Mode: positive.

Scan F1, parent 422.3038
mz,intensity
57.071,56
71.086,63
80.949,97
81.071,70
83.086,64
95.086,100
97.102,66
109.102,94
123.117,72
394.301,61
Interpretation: Low-mass fragments fit 109.102 C8H13+, 97.102 C7H13+, 95.086 C7H11+, 83.086 C6H11+, 81.071 C6H9+, 71.086 C5H11+, 57.071 C4H9+. No confident formula. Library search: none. Observed at 447 s.

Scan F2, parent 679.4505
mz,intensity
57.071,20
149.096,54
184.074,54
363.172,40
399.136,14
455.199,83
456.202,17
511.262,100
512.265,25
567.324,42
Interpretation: Low-mass fragments fit 57.071 C4H9+. No confident formula. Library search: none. Observed at 461 s.

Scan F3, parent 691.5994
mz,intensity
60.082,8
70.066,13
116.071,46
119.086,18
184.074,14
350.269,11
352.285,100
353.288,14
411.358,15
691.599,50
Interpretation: Ranked ion formulas (unconfirmed): C42H79N2O5+ 0.77. If C42H79N2O5+: main product ions: 411.358 C24H47N2O3+, 352.285 C21H38NO3+, 350.269 C21H36NO3+, 119.086 C9H11+, 116.071 C5H10NO2+, 70.066 C4H8N+, 60.082 C3H10N+. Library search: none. Observed at 457 s.

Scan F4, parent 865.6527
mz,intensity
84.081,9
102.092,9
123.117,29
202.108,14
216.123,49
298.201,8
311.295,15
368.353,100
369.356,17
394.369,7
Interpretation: Low-mass fragments fit 102.092 C5H12NO+, 84.081 C5H10N+. No confident formula. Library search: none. Observed at 462 s.

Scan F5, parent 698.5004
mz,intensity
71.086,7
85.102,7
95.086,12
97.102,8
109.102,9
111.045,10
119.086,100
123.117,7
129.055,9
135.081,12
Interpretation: Tentative composition C42H68NO7+. Observed at 443 s.
Ranked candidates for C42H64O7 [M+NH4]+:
- CCCCCCCCCCCCCCCCCC(=O)OCC(O)C1OC(c2ccc(C)c(C)c2)OC2COC(c3ccc(C)c(C)c3)OC21: 0.14
- not listed: 0.86
Annotated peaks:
- 71.086 C5H11+
- 85.102 C6H13+
- 95.086 C7H11+
- 97.102 C7H13+
- 109.102 C8H13+
- 111.045 C6H7O2+
- 119.086 C9H11+
- 129.055 C6H9O3+
- 135.081 C9H11O+

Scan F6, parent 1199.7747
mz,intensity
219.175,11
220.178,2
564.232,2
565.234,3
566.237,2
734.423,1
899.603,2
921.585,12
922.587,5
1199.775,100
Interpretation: Tentative composition C73H108NaO12+. Observed at 445 s.

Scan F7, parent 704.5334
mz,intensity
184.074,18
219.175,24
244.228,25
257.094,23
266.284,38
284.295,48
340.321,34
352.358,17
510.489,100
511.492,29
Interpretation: [M+H]+ of C38H73NO10; probably Alpha-Galactouronosylceramide II, CCCCCCCCCCCCCCCC(O)C(COC1OC(C(=O)O)C(O)C(O)C1O)NC(=O)C(O)CCCCCCCCCCCC or a near isomer. Observed at 442 s.
Ranked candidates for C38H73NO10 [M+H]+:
- Alpha-Galactouronosylceramide II, CCCCCCCCCCCCCCCC(O)C(COC1OC(C(=O)O)C(O)C(O)C1O)NC(=O)C(O)CCCCCCCCCCCC: 0.70
- not listed: 0.30
Annotated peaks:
- 184.074 C9H12O4+•
- 219.175 C15H23O+
- 244.228 C14H30NO2+
- 266.284 C18H36N+
- 284.295 C18H38NO+
- 340.321 C21H42NO2+
- 352.358 C23H46NO+
- 510.489 C32H64NO3+

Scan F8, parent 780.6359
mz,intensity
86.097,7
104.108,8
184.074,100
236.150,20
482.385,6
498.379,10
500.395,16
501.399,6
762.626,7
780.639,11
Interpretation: Low-mass fragments fit 104.108 C5H14NO+, 86.097 C5H12N+. No confident formula. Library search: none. Observed at 453 s.

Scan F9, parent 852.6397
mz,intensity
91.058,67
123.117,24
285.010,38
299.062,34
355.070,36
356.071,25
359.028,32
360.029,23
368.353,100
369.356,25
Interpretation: No confident formula. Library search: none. Observed at 444 s.

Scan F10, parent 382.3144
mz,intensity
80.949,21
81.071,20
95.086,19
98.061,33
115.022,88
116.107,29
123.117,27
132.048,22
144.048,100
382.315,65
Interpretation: Low-mass fragments fit 116.107 C6H14NO+, 98.061 C5H8NO+, 95.086 C7H11+, 81.071 C6H9+. Ranked ion formulas (unconfirmed): C23H44NOS+ 0.48. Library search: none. Observed at 443 s.

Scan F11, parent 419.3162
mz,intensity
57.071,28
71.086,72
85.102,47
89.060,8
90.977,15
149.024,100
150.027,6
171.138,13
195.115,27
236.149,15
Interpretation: Ranked ion formulas (unconfirmed): C26H43O4+ 0.76. If C26H43O4+: peaks explained: 171.138 C10H19O2+, 149.024 C8H5O3+, 85.102 C6H13+, 71.086 C5H11+, 57.071 C4H9+. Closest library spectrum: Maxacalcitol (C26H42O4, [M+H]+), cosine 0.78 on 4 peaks; too weak to name it. Observed at 445 s.

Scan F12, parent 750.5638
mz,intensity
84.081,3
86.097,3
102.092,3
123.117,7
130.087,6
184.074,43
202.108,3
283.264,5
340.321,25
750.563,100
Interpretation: Ranked ion formulas (unconfirmed): C40H81NO9P+ 0.71. The first would be C40H80NO9P as [M+H]+. If C40H81NO9P+: main product ions: 340.321 C21H42NO2+, 283.264 C18H35O2+, 202.108 C9H16NO4+, 184.074 C5H15NO4P+, 130.087 C6H12NO2+, 102.092 C5H12NO+, 86.097 C5H12N+, 84.081 C5H10N+. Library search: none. Observed at 451 s.

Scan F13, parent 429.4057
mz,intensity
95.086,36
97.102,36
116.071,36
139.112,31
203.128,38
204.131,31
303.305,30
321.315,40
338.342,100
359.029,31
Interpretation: Tentative composition C25H53N2O3+. Observed at 458 s.
Annotated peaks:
- 95.086 C7H11+
- 97.102 C7H13+
- 116.071 C5H10NO2+
- 139.112 C9H15O+
- 303.305 C22H39+
- 321.315 C22H41O+
- 338.342 C22H44NO+ (loss of C3H9NO2)

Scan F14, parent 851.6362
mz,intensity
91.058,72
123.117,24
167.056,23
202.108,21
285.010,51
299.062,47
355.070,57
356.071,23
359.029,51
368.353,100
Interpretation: No confident formula. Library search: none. Observed at 444 s.

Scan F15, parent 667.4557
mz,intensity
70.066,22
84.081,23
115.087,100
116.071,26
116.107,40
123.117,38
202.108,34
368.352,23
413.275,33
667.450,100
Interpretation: Low-mass fragments fit 116.107 C6H14NO+, 116.071 C5H10NO2+, 115.087 C5H11N2O+, 84.081 C5H10N+, 70.066 C4H8N+. Commonly read as 84.081 (lysine or pipecolate immonium), 70.066 (proline immonium), though other structures fit. No confident formula. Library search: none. Observed at 457 s.

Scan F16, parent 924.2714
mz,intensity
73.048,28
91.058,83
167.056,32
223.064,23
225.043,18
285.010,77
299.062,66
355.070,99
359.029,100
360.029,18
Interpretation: Likely siloxane background ion. Observed at 458 s.

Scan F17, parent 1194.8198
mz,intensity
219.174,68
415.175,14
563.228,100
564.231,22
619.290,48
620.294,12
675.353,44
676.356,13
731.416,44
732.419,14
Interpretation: Tentative composition C73H112NO12+. Observed at 444 s.

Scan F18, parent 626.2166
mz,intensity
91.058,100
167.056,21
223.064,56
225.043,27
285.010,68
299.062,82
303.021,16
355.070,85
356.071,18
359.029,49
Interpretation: Likely siloxane background ion. Observed at 449 s.

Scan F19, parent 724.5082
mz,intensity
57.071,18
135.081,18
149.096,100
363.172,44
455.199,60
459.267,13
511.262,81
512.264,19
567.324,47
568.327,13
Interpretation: Low-mass fragments fit 135.081 C9H11O+, 57.071 C4H9+. No confident formula. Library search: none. Observed at 462 s.

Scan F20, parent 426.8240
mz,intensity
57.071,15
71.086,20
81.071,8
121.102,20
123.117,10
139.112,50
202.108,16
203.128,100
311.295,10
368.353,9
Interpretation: Low-mass fragments fit 121.102 C9H13+, 81.071 C6H9+, 71.086 C5H11+, 57.071 C4H9+. No confident formula. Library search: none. Observed at 444 s.

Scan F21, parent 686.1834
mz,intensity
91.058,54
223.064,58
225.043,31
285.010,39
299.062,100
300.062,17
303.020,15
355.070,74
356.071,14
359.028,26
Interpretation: Likely siloxane background ion. Observed at 448 s.

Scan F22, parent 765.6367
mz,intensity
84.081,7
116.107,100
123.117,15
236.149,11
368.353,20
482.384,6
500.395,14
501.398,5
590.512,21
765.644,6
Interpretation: Low-mass fragments fit 116.107 C6H14NO+, 84.081 C5H10N+. No confident formula. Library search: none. Observed at 448 s.

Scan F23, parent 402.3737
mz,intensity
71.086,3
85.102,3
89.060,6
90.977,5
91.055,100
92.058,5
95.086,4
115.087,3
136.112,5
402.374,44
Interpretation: Ranked ion formulas (unconfirmed): C27H48NO+ 0.83. The first would be C27H47NO as [M+H]+. If C27H48NO+: peaks explained: 136.112 C9H14N+, 91.055 C7H7+. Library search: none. Observed at 447 s.

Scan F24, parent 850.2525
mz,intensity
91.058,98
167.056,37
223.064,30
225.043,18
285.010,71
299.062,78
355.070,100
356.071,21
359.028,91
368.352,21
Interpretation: Likely siloxane background ion. Observed at 440 s.

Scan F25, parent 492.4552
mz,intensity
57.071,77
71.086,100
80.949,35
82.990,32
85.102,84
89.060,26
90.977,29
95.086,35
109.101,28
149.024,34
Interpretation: Low-mass fragments fit 109.101 C8H13+, 95.086 C7H11+, 89.060 C4H9O2+, 85.102 C6H13+, 71.086 C5H11+, 57.071 C4H9+. Commonly read as 89.060 (polyethylene glycol unit), though other structures fit. Ranked ion formulas (unconfirmed): C35H58N+ 0.18. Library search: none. Observed at 460 s.

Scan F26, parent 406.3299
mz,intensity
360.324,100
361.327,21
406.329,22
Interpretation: Tentative composition C23H45NNaO3+. A better scan would help confirm this. Observed at 455 s.
Ranked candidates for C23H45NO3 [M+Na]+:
- Serinolamide A, CCCCCCCCCCCCCC=CCCC(=O)N(C)C(CO)COC: 0.16
- not listed: 0.84
Annotated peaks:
- 360.324 C22H43NNaO+ (loss of CH2O2)
- 406.329 precursor

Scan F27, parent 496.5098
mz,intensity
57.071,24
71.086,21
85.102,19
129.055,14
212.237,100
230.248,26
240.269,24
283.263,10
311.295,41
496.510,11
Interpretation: Ranked ion formulas (unconfirmed): C32H66NO2+ 0.84. The first would be C32H65NO2 as [M+H]+. If C32H66NO2+: peaks explained: 311.295 C20H39O2+, 283.263 C18H35O2+, 240.269 C16H34N+, 230.248 C14H32NO+, 212.237 C14H30N+, 85.102 C6H13+, 71.086 C5H11+, 57.071 C4H9+. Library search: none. Observed at 440 s.

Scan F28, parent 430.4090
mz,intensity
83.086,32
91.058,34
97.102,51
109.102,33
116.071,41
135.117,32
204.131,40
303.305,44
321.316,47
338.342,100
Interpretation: Low-mass fragments fit 135.117 C10H15+, 116.071 C5H10NO2+, 109.102 C8H13+, 97.102 C7H13+, 83.086 C6H11+. No confident formula. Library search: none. Observed at 445 s.

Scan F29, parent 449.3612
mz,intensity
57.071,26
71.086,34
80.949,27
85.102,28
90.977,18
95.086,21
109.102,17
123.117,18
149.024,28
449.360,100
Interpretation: Tentative composition C26H50NaO4+. Observed at 460 s.
Ranked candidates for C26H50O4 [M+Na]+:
- Dioctyl sebacate, CCCCCCCCOC(=O)CCCCCCCCC(=O)OCCCCCCCC: 0.13
- bis (2ethylhexyl) sebacate, CCCCC(CC)COC(=O)CCCCCCCCC(=O)OCC(CC)CCCC: 0.09
- bis(6-methylheptyl) decanedioate, CC(C)CCCCCOC(=O)CCCCCCCCC(=O)OCCCCCC(C)C: 0.07
- bis(2-methylpropyl) octadecanedioate, CC(C)COC(=O)CCCCCCCCCCCCCCCCC(=O)OCC(C)C: 0.03
- not listed: 0.68
Annotated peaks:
- 57.071 C4H9+
- 71.086 C5H11+
- 85.102 C6H13+
- 95.086 C7H11+
- 109.102 C8H13+
- 449.360 precursor

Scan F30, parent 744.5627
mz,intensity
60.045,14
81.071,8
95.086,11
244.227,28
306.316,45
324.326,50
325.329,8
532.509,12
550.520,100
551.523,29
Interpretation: Tentatively CCCCCCCCCCCCC(O)C(=O)NC(COC1OC(C(=O)O)C(O)C(O)C1O)C(O)CCCCCCCCCC1CC1CCCCCC or a related isomer (C41H77NO10, [M+H]+). Observed at 447 s.
Ranked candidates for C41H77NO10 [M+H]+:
- CCCCCCCCCCCCC(O)C(=O)NC(COC1OC(C(=O)O)C(O)C(O)C1O)C(O)CCCCCCCCCC1CC1CCCCCC: 0.41
- not listed: 0.59
Annotated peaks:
- 60.045 C2H6NO+
- 81.071 C6H9+
- 95.086 C7H11+
- 244.227 C14H30NO2+
- 306.316 C21H40N+
- 324.326 C21H42NO+
- 532.509 C35H66NO2+
- 550.520 C35H68NO3+

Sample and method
Sample origin: Mus musculus
MS platform: Q Exactive Plus
Strain: Neuro-2a
Treatment: imidacloprid
Material: cells
Study: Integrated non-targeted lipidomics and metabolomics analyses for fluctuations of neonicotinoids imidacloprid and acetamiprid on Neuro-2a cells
